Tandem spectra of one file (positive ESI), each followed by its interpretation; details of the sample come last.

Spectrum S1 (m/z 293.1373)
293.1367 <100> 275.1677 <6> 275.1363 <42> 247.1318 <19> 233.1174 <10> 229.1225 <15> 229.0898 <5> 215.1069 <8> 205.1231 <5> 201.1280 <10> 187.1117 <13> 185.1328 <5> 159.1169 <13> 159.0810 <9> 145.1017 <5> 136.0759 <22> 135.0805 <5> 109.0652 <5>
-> Mass differences fit CH2O2 to 247.1318, C2H4O2 to 233.1174, CH2O2 + H2O to 229.1225. Small ions: 159.1169 C12H15+, 145.1017 C11H13+, 136.0759 C8H10NO+, 135.0805 C9H11O+, 109.0652 C7H9O+. Often a marker: 136.0759 (tyrosine immonium); isomers are possible. Retention 5.4 min.

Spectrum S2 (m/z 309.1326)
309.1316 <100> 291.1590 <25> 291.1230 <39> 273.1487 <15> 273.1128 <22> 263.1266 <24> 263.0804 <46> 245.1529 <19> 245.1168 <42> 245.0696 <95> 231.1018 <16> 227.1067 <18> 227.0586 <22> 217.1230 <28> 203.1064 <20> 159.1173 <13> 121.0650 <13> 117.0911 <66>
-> Mass differences fit H2O to 291.1230, 2 H2O to 273.1128, CH2O2 to 263.1266, CH2O2 + H2O to 245.1168. Small ions: 159.1173 C12H15+, 121.0650 C8H9O+, 117.0911 C6H13O2+. Candidate ion formulas, none certain: C15H18N4NaO2+, score 0.11. Retention 5.4 min.

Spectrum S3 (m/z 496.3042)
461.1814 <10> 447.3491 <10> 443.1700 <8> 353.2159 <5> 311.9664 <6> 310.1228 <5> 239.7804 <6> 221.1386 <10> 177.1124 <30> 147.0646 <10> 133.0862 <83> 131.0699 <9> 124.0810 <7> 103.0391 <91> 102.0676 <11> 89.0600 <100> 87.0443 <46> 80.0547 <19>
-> Small ions: 133.0862 C6H13O3+, 103.0391 C4H7O3+, 89.0600 C4H9O2+, 87.0443 C4H7O2+. Often a marker: 133.0862 (polyethylene glycol unit), 89.0600 (polyethylene glycol unit); isomers are possible. Retention 5.6 min.

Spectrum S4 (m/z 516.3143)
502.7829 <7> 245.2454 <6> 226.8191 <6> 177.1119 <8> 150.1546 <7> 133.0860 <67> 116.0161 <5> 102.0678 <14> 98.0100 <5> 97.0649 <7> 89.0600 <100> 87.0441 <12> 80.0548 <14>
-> Small ions: 133.0860 C6H13O3+, 97.0649 C6H9O+, 89.0600 C4H9O2+, 87.0441 C4H7O2+. Often a marker: 133.0860 (polyethylene glycol unit), 89.0600 (polyethylene glycol unit); isomers are possible. Retention 5.7 min.

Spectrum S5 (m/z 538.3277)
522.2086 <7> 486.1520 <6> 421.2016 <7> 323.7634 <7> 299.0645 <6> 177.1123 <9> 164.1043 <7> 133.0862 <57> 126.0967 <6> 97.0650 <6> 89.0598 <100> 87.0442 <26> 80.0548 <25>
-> Small ions: 133.0862 C6H13O3+, 97.0650 C6H9O+, 89.0598 C4H9O2+, 87.0442 C4H7O2+. Often a marker: 133.0862 (polyethylene glycol unit), 89.0598 (polyethylene glycol unit); isomers are possible. Retention 5.7 min.

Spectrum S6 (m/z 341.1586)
341.1612 <100> [C17H25O7+ precursor] 323.1504 <17> [C17H23O6+] 318.1174 <25> 306.1398 <6> 305.1393 <18> [C17H21O5+] 277.1424 <17> 263.1275 <6> [C15H19O4+] 259.1328 <7> [C16H19O3+] 231.1382 <8> [C15H19O2+] 231.1023 <7> [C14H15O3+] 219.1022 <7> [C13H15O3+] 193.0861 <7> [C11H13O3+] 159.1175 <7> [C12H15+] 147.1173 <7> [C11H15+] 147.0807 <6> [C10H11O+] 145.1012 <7> [C11H13+] 123.0807 <9> [C8H11O+] 97.0651 <6> [C6H9O+]
-> Best ion formula, uncertain: C17H25O7+. Another ion of the same compound would help confirm this. Retention 5.8 min.

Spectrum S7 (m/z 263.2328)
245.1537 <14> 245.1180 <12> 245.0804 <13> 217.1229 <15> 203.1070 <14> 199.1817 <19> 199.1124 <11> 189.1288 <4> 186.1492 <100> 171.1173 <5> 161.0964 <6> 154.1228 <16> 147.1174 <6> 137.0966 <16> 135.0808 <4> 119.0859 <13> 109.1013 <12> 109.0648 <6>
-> No confident match or formula. Retention 5.9 min.

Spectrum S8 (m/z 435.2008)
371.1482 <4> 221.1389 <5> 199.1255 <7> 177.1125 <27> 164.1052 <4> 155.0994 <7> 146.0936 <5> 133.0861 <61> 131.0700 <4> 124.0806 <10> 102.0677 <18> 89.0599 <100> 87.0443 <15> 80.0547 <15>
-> Candidate ion formulas, none certain: C23H31O8+, score 0.68. The first would be C23H30O8 as [M+H]+. Under C23H31O8+: main product ions: 221.1389 C10H21O5+, 177.1125 C8H17O4+, 133.0861 C6H13O3+, 89.0599 C4H9O2+, 87.0443 C4H7O2+. Retention 6.0 min.

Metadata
Source given for the study: environmental samples
MS platform: Q-Exactive
Preparation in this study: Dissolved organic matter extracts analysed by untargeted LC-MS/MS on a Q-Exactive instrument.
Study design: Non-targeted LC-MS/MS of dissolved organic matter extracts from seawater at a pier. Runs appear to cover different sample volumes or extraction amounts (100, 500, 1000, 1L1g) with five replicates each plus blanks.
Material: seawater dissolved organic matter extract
Method: Q-Exactive LC-MS/MS
Study: DOM Scripps Pier - 02162016
